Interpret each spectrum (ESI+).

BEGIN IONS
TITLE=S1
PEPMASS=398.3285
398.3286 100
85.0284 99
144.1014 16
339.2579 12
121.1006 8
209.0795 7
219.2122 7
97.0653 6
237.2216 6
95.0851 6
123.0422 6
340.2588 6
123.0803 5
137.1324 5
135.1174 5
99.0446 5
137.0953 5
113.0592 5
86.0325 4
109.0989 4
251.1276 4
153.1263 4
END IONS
C23H44NO4+; most likely C23H44NO4 as [M]+. No structure assigned. Likely class: Fatty Acyls. RT = 6.4 min.
Peak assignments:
85.0284 = C4H5O2+
95.0851 = C7H11+
97.0653 = C6H9O+
99.0446 = C5H7O2+
113.0592 = C6H9O2+
121.1006 = C9H13+
135.1174 = C10H15+
137.0953 = C9H13O+
137.1324 = C10H17+
144.1014 = C7H14NO2+
153.1263 = C10H17O+
219.2122 = C16H27+
237.2216 = C16H29O+
398.3286 = C23H44NO4+ precursor

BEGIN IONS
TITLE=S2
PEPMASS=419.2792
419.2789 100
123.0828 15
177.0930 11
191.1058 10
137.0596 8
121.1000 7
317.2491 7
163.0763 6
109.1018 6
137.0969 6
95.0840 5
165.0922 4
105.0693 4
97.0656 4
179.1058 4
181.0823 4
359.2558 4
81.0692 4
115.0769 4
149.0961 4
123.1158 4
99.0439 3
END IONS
Losses from the precursor: C2H4O2 to 359.2558. Low-mass fragments fit 109.1018 C8H13+. RT = 6.5 min

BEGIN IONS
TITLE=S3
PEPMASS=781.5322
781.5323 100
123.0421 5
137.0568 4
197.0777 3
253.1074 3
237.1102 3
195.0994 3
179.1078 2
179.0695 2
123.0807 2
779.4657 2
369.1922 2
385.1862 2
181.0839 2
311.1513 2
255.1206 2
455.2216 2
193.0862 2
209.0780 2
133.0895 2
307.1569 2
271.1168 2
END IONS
Not annotated. RT = 6.7 min

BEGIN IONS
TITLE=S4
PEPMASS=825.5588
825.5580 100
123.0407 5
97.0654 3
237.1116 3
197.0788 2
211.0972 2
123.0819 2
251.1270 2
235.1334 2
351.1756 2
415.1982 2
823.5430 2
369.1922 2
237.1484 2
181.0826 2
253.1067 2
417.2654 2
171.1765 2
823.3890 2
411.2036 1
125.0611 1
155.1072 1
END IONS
Low-mass fragments fit 125.0611 C7H9O2+. RT = 6.7 min

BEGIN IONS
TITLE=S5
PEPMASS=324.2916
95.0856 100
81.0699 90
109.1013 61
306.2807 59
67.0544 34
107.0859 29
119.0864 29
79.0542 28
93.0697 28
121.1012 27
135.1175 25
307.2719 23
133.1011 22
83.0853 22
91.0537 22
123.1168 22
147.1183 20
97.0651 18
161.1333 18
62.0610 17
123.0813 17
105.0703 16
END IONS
C20H38NO2+; most likely C20H37NO2 as [M+H]+. No structure assigned. RT = 7.0 min.
Peak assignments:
62.0610 = C2H8NO+
67.0544 = C5H7+
79.0542 = C6H7+
81.0699 = C6H9+
83.0853 = C6H11+
91.0537 = C7H7+
93.0697 = C7H9+
95.0856 = C7H11+
97.0651 = C6H9O+
105.0703 = C8H9+
107.0859 = C8H11+
109.1013 = C8H13+
119.0864 = C9H11+
121.1012 = C9H13+
123.1168 = C9H15+
133.1011 = C10H13+
135.1175 = C10H15+
147.1183 = C11H15+
161.1333 = C12H17+
306.2807 = C20H36NO+

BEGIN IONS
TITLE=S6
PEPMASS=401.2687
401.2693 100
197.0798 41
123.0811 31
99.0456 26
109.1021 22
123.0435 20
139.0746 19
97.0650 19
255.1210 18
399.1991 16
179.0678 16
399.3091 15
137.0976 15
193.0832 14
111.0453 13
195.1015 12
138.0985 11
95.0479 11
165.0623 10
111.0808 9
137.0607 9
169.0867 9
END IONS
Ion formula probably C23H38NaO4+. This ion alone may not settle the call. RT = 7.7 min.
Peak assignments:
97.0650 = C6H9O+
109.1021 = C8H13+
111.0453 = C6H7O2+
111.0808 = C7H11O+
123.0435 = C7H7O2+
137.0607 = C8H9O2+
137.0976 = C9H13O+
139.0746 = C8H11O2+
169.0867 = C9H13O3+
179.0678 = C8H12NaO3+
193.0832 = C9H14NaO3+
195.1015 = C11H15O3+
401.2693 = C23H38NaO4+ precursor

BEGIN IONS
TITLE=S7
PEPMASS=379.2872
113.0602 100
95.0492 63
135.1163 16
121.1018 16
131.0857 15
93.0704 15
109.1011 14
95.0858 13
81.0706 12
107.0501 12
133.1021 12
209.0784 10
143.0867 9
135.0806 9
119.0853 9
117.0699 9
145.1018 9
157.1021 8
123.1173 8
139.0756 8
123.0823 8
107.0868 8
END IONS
C23H39O4+; most likely C23H38O4 as [M+H]+. No structure assigned. RT = 7.7 min.
Peak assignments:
81.0706 = C6H9+
93.0704 = C7H9+
95.0492 = C6H7O+
95.0858 = C7H11+
107.0501 = C7H7O+
107.0868 = C8H11+
109.1011 = C8H13+
113.0602 = C6H9O2+
117.0699 = C9H9+
119.0853 = C9H11+
121.1018 = C9H13+
123.1173 = C9H15+
131.0857 = C10H11+
133.1021 = C10H13+
135.0806 = C9H11O+
135.1163 = C10H15+
139.0756 = C8H11O2+
143.0867 = C11H11+
145.1018 = C11H13+
157.1021 = C12H13+
Candidates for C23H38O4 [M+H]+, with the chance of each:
Persenone A, CCCCCC=CCC=CCCCCCC=CC(=O)CC(O)COC(C)=O 31%
other 69%

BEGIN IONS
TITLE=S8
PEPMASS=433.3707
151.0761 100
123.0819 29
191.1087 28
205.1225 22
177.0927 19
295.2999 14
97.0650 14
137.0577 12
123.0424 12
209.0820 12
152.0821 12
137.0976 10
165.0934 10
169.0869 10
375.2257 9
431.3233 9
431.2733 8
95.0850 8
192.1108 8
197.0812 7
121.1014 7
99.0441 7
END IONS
Ion formula probably C28H49O3+. RT = 7.7 min.
Peak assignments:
95.0850 = C7H11+
97.0650 = C6H9O+
99.0441 = C5H7O2+
121.1014 = C9H13+
137.0976 = C9H13O+
151.0761 = C9H11O2+
169.0869 = C9H13O3+
205.1225 = C13H17O2+
295.2999 = C20H39O+

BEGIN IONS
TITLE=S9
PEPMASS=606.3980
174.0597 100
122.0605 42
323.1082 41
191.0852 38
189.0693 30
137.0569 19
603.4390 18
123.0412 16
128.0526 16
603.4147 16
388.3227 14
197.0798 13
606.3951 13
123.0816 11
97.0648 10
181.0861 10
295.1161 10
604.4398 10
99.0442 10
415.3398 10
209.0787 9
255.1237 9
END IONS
Unknown. RT = 7.8 min

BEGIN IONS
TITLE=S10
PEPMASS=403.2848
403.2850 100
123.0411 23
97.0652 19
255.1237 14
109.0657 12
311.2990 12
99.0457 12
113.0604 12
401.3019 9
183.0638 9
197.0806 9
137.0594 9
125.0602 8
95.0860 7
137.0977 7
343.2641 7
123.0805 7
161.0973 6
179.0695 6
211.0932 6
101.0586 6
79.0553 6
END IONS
Losses from the precursor: C2H4O2 to 343.2641. Low-mass fragments fit 109.0657 C7H9O+, 95.0860 C7H11+, 79.0553 C6H7+. RT = 7.9 min

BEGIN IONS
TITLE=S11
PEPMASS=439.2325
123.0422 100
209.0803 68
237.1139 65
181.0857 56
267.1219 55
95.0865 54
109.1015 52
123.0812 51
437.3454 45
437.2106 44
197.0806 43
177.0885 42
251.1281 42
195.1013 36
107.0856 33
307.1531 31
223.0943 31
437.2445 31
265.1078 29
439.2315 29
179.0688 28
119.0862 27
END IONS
Low-mass fragments fit 119.0862 C9H11+, 109.1015 C8H13+, 107.0856 C8H11+, 95.0865 C7H11+. RT = 8.7 min

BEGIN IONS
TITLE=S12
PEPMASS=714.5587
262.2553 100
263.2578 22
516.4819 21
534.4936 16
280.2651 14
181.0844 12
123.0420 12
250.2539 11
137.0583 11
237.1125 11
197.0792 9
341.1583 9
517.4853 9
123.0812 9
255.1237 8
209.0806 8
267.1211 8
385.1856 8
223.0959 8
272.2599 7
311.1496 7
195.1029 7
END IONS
Losses from the precursor: C6H12O6 to 534.4936. RT = 9.3 min

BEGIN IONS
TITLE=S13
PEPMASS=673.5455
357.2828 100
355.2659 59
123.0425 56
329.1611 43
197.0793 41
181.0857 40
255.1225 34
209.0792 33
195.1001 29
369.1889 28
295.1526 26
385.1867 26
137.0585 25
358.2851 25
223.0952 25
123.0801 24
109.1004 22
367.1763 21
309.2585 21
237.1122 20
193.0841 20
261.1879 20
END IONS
Ion formula probably C42H73O6+. This scan alone may not settle the call. RT = 9.5 min

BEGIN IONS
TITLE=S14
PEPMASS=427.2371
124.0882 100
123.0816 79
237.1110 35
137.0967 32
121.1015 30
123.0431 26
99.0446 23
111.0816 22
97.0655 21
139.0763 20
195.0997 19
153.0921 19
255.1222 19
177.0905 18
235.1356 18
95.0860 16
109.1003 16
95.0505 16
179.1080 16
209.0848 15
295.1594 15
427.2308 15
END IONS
Low-mass fragments fit 121.1015 C9H13+, 111.0816 C7H11O+, 95.0860 C7H11+, 95.0505 C6H7O+. RT = 11.3 min

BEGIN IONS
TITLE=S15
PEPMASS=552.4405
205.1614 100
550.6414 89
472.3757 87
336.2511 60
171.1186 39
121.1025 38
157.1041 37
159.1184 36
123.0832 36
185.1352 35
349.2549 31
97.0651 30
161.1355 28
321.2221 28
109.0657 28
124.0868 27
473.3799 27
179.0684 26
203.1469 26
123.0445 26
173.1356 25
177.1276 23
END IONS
Low-mass fragments fit 121.1025 C9H13+, 109.0657 C7H9O+. RT = 11.5 min

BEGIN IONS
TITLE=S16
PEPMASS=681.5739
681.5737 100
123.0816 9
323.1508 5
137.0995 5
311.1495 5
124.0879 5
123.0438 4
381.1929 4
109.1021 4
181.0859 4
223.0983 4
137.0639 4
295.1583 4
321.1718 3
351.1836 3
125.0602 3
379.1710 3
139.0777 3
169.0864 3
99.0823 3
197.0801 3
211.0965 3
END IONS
Low-mass fragments fit 109.1021 C8H13+. RT = 11.6 min

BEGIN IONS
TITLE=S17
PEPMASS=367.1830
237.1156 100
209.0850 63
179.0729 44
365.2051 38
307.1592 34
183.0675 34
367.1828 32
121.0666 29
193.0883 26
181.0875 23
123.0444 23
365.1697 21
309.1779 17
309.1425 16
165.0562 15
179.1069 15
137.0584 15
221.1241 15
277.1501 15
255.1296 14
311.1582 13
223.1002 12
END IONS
Losses from the precursor: C2H4O2 to 307.1592, C6H10O4 to 221.1241. RT = 12.6 min

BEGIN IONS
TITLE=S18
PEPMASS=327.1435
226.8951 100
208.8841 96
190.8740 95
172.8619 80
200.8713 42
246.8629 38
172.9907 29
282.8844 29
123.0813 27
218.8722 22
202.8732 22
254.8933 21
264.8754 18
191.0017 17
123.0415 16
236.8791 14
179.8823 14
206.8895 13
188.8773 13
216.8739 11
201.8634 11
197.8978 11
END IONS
Unassigned. RT = 13.3 min

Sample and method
Species: Homo sapiens
Instrument: maXis
Study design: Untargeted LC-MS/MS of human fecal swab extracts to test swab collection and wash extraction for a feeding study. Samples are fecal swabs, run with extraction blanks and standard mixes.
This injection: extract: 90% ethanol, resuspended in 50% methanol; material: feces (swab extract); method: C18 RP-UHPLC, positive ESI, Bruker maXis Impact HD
Project: feeding study
Tags: human, fecal, swab wash test
